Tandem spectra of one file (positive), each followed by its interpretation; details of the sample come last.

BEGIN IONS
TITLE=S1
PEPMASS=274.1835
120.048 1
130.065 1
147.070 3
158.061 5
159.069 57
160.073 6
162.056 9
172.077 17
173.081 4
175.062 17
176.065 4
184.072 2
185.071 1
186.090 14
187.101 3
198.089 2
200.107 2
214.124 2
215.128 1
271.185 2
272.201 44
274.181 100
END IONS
Reads as calcium adduct ion (CaC16H28N+). Eluted at 254 s.

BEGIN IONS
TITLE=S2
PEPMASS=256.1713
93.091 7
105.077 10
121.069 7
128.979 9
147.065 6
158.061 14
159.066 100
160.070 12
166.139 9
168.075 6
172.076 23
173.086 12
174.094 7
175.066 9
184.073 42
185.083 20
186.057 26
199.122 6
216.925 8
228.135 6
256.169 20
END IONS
Reads as calcium adduct ion (CaC13H28O2+). Eluted at 240 s.

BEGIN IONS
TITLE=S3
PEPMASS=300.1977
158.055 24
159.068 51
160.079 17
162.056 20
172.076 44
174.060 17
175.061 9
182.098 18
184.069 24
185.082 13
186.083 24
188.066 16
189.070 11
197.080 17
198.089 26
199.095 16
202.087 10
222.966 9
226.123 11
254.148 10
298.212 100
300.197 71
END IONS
Best ion formula, uncertain: C19H26NO2+. Some main peaks are unassigned, so the spectrum may be mixed. Eluted at 261 s.

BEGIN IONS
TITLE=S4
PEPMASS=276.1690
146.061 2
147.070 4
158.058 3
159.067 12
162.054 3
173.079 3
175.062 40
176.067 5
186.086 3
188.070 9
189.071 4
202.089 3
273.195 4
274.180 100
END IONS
Best ion formula, uncertain: C15H22N3O2+. This spectrum alone may not be enough to confirm it. Some main peaks are unassigned, so the spectrum may be mixed. Eluted at 261 s.

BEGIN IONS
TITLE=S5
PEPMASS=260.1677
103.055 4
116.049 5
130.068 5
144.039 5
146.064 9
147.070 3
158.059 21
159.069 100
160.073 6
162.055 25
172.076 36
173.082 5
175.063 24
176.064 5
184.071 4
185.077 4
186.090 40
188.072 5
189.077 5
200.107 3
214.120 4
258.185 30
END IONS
Reads as calcium adduct ion (CaC15H26N+). Eluted at 239 s.

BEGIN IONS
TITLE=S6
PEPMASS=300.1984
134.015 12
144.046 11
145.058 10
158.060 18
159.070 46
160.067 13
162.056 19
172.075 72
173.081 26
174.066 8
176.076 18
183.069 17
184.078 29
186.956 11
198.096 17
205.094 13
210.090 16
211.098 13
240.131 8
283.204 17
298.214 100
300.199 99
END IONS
Best ion formula, uncertain: C19H26NO2+. Some main peaks are unassigned, so the spectrum may be mixed. Eluted at 258 s.

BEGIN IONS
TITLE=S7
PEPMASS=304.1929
84.055 8
120.082 7 C8H10N+ (loss of C10H16O3)
130.067 11 C9H8N+ (loss of C9H18O3)
144.046 8 C9H6NO+ (loss of C9H20O2)
159.072 9
169.135 7
172.075 16 C11H10NO+ (loss of C7H16O2)
175.067 14
183.069 8
184.074 25
185.087 9
186.087 13
198.079 12
199.091 18
202.080 11
213.066 10
284.196 16
285.200 10
286.177 100 C18H24NO2+ (loss of H2O)
287.186 33
288.186 10
304.191 29 C18H26NO3+ (precursor)
END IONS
Best ion formula, uncertain: C18H26NO3+. A better scan would help confirm this. Eluted at 237 s.

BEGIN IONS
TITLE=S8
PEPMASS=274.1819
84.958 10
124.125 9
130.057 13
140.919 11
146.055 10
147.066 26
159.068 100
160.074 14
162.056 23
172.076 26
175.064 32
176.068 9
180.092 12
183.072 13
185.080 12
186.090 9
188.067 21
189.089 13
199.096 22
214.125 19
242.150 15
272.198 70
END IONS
Reads as calcium adduct ion (CaC16H28N+). Eluted at 233 s.

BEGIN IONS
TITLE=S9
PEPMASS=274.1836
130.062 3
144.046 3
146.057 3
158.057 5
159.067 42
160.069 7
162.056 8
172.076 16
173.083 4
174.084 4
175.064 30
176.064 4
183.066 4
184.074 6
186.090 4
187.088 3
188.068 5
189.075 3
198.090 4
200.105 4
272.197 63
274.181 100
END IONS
Reads as calcium adduct ion (CaC16H28N+). Eluted at 250 s.

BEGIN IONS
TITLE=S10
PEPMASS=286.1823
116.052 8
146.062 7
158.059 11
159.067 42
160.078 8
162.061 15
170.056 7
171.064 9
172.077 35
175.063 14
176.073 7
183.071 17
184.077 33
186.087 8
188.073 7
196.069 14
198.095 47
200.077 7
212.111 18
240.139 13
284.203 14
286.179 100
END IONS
Composition C18H24NO2+; not identified further. Eluted at 245 s.

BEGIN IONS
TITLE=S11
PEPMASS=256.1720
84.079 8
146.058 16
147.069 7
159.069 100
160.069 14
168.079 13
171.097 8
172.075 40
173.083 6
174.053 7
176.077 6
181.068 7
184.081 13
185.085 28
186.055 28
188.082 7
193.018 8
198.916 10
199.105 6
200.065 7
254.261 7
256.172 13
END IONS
Reads as calcium adduct ion (CaC13H28O2+). Eluted at 256 s.

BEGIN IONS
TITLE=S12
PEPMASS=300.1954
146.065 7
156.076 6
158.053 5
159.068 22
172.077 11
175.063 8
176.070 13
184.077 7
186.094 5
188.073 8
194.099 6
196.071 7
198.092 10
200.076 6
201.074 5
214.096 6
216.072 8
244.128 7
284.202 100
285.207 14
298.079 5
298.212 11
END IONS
Ion C19H26NO2+, likely [M+H]+ of C19H25NO2; structure open. Eluted at 242 s.

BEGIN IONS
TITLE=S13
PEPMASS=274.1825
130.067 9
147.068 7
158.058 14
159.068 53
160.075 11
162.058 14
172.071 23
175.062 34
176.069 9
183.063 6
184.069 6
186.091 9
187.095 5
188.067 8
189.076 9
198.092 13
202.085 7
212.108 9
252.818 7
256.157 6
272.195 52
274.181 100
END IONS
Reads as calcium adduct ion (CaC16H28N+). Eluted at 239 s.

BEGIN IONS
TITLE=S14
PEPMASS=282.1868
121.048 15
148.114 13 C10H14N+ (loss of C9H10O)
156.092 10
158.057 14
159.070 100
168.081 17 C12H10N+ (loss of C7H14O)
172.075 73 C11H10NO+ (loss of C8H14)
176.068 10
182.098 12 C13H12N+ (loss of C6H12O)
183.079 10 C13H11O+ (loss of C6H13N)
184.077 83 C12H10NO+ (loss of C7H14)
185.085 44
186.079 23
196.077 16 C13H10NO+ (loss of C6H14)
197.086 12
198.091 62 C13H12NO+ (loss of C6H12)
212.106 10 C14H14NO+ (loss of C5H10)
214.146 9
224.105 18 C15H14NO+ (loss of C4H10)
225.122 10
226.118 10
282.185 23 C19H24NO+ (precursor)
END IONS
Ion C19H24NO+, likely [M+H]+ of C19H23NO; structure open. Eluted at 265 s.

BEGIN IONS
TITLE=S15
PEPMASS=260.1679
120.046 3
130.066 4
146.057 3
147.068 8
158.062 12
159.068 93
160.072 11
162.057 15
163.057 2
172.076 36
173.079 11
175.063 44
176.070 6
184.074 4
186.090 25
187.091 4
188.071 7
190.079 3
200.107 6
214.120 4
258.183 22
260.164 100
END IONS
Reads as calcium adduct ion (CaC15H26N+). Eluted at 243 s.

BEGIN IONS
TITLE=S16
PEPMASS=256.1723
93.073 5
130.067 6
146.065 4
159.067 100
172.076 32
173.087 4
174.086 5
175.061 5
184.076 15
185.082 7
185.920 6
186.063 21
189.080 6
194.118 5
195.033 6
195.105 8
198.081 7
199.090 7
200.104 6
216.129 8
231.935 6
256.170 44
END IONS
Reads as calcium adduct ion (CaC13H28O2+). Eluted at 246 s.

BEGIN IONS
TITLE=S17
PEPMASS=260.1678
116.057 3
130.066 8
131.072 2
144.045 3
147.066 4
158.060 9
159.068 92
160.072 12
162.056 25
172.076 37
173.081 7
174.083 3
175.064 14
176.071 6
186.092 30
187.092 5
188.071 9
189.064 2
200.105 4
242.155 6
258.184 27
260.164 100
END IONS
Reads as calcium adduct ion (CaC15H26N+). Eluted at 241 s.

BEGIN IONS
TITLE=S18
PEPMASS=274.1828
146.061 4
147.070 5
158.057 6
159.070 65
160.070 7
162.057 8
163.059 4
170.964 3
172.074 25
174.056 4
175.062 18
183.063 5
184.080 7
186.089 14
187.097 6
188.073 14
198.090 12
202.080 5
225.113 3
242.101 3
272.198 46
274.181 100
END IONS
Reads as calcium adduct ion (CaC16H28N+). Eluted at 243 s.

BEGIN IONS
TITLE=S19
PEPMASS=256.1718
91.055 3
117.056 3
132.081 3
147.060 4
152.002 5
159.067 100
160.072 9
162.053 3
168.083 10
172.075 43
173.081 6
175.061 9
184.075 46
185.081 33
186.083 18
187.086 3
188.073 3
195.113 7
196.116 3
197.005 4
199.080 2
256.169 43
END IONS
Reads as calcium adduct ion (CaC13H28O2+). Eluted at 250 s.

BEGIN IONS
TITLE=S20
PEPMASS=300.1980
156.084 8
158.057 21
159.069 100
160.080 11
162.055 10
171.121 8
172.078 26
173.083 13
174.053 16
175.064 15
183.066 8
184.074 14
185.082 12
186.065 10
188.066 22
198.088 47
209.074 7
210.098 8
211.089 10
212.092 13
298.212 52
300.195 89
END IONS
Best ion formula, uncertain: C19H26NO2+. Eluted at 262 s.

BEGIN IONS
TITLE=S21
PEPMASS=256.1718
95.052 8
120.048 6
128.062 10
143.077 8
159.069 100
162.057 7
172.077 31 C11H10NO+ (loss of C6H12)
173.076 10
174.053 9
175.068 9
183.072 8
184.081 21
185.082 31
186.054 15
192.063 8
195.114 9
200.068 8
201.073 9
211.089 9
214.128 7
217.932 9
234.935 7
END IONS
Best ion formula, uncertain: C17H22NO+. Likely class: Quinolines and derivatives. Eluted at 244 s.

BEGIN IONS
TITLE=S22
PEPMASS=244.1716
91.058 6
120.047 7
146.057 4
150.098 5
153.064 6
154.067 4
159.069 100
160.073 12
172.076 29 C11H10NO+ (loss of C5H12)
173.078 13
182.098 5 C13H12N+ (loss of C3H10O)
184.077 6
185.077 5
186.067 4
188.072 5
191.021 6
207.088 6
242.151 5
END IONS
Ion C16H22NO+, likely [M+H]+ of C16H21NO; structure open. A better scan would help confirm this. Eluted at 239 s.
Candidates for C16H21NO [M+H]+, with the chance of each: HHQ, CCCCCCCc1cc(=O)c2ccccc2[nH]1, p=35%; 2-(5-methylhexyl)-1H-quinolin-4-one, CC(C)CCCCc1cc(=O)c2ccccc2[nH]1, p=3%; other, p=62%

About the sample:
Source: Pseudomonas aeruginosa
Instrument: microTOF LC
Sample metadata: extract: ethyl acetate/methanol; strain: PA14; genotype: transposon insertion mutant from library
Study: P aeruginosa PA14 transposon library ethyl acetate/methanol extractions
